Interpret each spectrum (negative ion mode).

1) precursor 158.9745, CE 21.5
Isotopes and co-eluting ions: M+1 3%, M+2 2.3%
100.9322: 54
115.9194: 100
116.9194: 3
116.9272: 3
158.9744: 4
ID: Likely inorganic or metal-containing ion. tR 33.2 min.

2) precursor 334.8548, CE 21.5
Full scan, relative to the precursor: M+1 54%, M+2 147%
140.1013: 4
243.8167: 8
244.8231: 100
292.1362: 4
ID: Likely inorganic or metal-containing ion. tR 33.2 min.

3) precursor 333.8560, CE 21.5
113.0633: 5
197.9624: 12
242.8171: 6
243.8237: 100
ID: Likely inorganic or metal-containing ion. This scan alone may not settle the call. tR 33.2 min.

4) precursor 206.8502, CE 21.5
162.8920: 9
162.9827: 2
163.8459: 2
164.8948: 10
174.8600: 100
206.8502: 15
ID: Likely inorganic or metal-containing ion. tR 33.2 min.

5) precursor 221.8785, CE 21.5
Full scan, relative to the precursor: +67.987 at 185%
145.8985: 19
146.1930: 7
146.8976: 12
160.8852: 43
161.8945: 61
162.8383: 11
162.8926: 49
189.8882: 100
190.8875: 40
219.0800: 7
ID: Likely inorganic or metal-containing ion. tR 33.2 min.

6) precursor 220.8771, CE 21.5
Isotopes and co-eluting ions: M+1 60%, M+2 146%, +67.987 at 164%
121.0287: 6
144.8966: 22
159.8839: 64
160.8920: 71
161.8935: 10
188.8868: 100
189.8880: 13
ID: Likely inorganic or metal-containing ion. tR 33.2 min.

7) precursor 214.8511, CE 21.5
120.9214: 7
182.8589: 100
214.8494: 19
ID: Likely inorganic or metal-containing ion. This scan alone may not settle the call. The spectrum may be mixed. tR 33.2 min.

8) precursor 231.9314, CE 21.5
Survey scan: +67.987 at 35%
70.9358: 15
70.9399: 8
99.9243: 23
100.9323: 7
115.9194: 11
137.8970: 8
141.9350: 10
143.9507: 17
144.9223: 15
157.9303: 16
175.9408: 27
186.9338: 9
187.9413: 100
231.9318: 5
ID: Likely inorganic or metal-containing ion. tR 33.2 min.

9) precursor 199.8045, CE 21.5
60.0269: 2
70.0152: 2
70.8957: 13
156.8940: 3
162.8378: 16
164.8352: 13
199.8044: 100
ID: Likely inorganic or metal-containing ion. tR 33.2 min.

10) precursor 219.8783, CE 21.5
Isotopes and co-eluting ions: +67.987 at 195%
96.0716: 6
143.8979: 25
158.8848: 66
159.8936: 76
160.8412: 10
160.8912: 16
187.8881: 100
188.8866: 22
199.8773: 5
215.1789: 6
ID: Likely inorganic or metal-containing ion. tR 33.2 min.

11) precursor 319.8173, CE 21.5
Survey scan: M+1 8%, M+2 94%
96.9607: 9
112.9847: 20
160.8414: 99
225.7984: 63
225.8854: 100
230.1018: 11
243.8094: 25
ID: Likely inorganic or metal-containing ion. tR 33.2 min.

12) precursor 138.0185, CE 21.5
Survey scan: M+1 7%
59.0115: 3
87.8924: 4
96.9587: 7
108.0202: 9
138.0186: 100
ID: Likely inorganic or metal-containing ion. This scan alone may not settle the call. tR 33.2 min.

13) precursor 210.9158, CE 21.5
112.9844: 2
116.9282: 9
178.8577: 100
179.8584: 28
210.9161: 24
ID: Likely inorganic or metal-containing ion. The spectrum may be mixed. tR 33.2 min.

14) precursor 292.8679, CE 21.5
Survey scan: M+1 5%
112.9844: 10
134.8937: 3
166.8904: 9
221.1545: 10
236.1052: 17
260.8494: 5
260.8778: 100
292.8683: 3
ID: Likely inorganic or metal-containing ion. tR 33.2 min.

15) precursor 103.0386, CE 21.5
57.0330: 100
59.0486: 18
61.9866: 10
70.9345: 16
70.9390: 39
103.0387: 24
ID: Neutral losses: CO2 to 59.0486, CH2O2 to 57.0330. No confident formula. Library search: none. tR 33.2 min.

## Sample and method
Species: Solanum lycopersicum
Mass spectrometer: Thermo Q Exactive Plus Orbitrap
Method: C30 reversed phase, negative mode
Treatment: hypoxia (48 h waterlogging)
Material: roots
Strain: Moneymaker
Extract: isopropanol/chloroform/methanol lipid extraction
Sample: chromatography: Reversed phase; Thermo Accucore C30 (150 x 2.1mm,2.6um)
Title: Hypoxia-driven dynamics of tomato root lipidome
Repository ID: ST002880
